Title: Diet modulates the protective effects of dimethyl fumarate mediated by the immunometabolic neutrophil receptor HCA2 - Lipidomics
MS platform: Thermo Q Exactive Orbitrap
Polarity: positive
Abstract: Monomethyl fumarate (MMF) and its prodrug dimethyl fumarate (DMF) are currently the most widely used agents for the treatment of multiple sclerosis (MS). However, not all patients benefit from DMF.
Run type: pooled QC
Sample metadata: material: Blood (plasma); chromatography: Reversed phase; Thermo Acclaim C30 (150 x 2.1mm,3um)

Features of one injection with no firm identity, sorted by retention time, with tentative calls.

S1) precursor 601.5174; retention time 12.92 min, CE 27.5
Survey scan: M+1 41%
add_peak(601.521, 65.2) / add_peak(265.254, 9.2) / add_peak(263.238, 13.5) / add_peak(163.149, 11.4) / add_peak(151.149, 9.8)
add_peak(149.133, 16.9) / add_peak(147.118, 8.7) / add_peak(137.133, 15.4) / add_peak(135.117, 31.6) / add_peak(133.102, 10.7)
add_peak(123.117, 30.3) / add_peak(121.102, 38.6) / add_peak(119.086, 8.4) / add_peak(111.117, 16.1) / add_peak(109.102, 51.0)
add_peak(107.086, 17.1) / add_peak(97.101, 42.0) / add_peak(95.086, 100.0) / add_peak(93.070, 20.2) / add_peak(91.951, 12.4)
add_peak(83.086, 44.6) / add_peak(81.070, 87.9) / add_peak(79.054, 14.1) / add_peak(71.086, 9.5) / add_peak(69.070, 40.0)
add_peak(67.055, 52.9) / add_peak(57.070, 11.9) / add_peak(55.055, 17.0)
Ion C39H69O4+, likely [M+H-H2O]+ of C39H70O5; structure open. Likely class: Glycerolipids. (p = 0.90).
Peak assignments: 55.055 C4H7+; 57.070 C4H9+; 67.055 C5H7+; 69.070 C5H9+; 71.086 C5H11+; 79.054 C6H7+; 81.070 C6H9+; 83.086 C6H11+; 93.070 C7H9+; 95.086 C7H11+; 97.101 C7H13+; 107.086 C8H11+; 109.102 C8H13+; 111.117 C8H15+; 119.086 C9H11+; 121.102 C9H13+; 123.117 C9H15+; 133.102 C10H13+; 135.117 C10H15+; 137.133 C10H17+; 147.118 C11H15+; 149.133 C11H17+; 151.149 C11H19+; 163.149 C12H19+; 263.238 C18H31O+; 265.254 C18H33O+; 601.521 C39H69O4+ (precursor)

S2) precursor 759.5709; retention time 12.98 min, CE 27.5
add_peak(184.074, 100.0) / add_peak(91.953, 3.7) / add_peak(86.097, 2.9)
Lipid PC 34:2 (C42H80NO8P, [M+H]+); chains and positions are not fixed. The selected precursor is its M+1 isotope peak. (p = 0.93) The spectrum may be mixed.

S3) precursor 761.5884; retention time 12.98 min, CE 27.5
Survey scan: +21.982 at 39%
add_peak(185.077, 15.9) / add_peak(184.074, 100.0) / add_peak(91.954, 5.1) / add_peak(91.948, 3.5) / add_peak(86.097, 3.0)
Likely the lipid PC 34:1 (C42H82NO8P, [M+H]+). The selected precursor is its M+1 isotope peak. (p = 0.87)

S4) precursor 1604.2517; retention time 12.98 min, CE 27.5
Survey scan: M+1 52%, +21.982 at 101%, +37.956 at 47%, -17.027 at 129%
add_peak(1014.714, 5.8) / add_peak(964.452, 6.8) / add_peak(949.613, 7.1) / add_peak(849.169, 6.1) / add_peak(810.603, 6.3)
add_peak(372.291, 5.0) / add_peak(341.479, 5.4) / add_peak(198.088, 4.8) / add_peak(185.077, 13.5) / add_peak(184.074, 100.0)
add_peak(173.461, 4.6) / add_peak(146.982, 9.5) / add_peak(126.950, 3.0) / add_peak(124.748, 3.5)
Lipid PC 37:1 (C45H88NO8P, [2M+H]+); chains and positions are not fixed. Another ion of the same compound would help confirm this. (p = 0.91).
Peak assignments: 184.074 C5H15NO4P+; 198.088 C6H17NO4P+; 372.291 C24H38NO2+

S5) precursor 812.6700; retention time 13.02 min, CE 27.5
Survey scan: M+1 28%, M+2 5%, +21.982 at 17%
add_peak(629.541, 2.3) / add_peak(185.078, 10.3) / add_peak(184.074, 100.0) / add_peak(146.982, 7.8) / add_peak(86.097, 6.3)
Likely the lipid SM 42:3;O2 (C47H91N2O6P, [M+H]+). The selected precursor is its M+1 isotope peak. (p = 0.87)

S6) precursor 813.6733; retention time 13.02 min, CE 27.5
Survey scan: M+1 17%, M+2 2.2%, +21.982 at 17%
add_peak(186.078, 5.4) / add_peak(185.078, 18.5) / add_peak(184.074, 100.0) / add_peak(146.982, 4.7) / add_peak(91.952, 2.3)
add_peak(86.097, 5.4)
A weak lead: SM 42:3;O2, C47H91N2O6P, [M+H]+. The selected precursor is its M+2 isotope peak. (p = 0.69)

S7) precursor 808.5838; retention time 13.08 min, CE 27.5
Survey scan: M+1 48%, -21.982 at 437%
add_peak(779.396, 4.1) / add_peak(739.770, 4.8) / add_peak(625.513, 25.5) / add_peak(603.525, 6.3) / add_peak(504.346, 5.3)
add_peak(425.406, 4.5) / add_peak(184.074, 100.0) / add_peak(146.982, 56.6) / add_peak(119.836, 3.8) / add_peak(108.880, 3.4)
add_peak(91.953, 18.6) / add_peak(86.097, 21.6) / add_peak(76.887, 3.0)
Best ion formula, uncertain: C44H84NNaO8P+. Likely class: Glycerophospholipids. A better scan would help confirm this. (p = 0.75).
Peak assignments: 86.097 C5H12N+; 146.982 C2H5NaO4P+

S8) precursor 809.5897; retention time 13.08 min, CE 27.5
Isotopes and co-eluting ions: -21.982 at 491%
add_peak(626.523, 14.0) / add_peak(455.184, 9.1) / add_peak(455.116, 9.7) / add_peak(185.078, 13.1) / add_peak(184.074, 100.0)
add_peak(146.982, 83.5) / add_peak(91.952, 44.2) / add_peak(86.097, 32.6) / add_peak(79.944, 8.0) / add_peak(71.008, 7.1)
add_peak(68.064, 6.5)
Best ion formula, uncertain: C44H84NNaO8P+. Likely class: Glycerophospholipids. The selected precursor is its M+1 isotope peak. (p = 0.68)
